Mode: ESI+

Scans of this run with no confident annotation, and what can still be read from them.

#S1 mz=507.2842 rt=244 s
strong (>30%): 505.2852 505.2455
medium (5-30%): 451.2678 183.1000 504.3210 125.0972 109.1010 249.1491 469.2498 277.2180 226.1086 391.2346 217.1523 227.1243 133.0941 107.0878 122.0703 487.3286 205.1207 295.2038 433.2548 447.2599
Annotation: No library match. No formula scored well. Fragments with one fitting formula: 122.0703 C6H8N3+, 109.1010 C8H13+.

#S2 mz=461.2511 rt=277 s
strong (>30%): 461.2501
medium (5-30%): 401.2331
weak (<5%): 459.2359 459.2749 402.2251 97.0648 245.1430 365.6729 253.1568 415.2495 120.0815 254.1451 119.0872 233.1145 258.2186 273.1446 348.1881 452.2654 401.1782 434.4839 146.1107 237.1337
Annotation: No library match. No formula scored well. Fragments with one fitting formula: 97.0648 C6H9O+.

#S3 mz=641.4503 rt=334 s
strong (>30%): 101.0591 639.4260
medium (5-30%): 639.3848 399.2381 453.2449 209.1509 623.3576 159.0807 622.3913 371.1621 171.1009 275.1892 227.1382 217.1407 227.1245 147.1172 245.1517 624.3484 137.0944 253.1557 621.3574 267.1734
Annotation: Tentative composition C32H65O12+. This scan alone may not settle the call. Much of the strong signal is not assigned to this ion.

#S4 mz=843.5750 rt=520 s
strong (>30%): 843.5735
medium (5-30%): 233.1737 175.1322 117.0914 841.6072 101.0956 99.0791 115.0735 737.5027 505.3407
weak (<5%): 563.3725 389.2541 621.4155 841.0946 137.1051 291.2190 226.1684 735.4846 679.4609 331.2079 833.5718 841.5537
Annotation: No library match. No formula scored well. Fragments with one fitting formula: 117.0914 C6H13O2+.

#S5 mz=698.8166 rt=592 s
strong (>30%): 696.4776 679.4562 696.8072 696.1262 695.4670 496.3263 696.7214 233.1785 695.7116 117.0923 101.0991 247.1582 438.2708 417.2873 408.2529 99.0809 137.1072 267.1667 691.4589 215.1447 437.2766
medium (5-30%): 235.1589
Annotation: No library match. No formula scored well. Fragments with one fitting formula: 137.1072 C8H13N2+, 99.0809 C6H11O+.
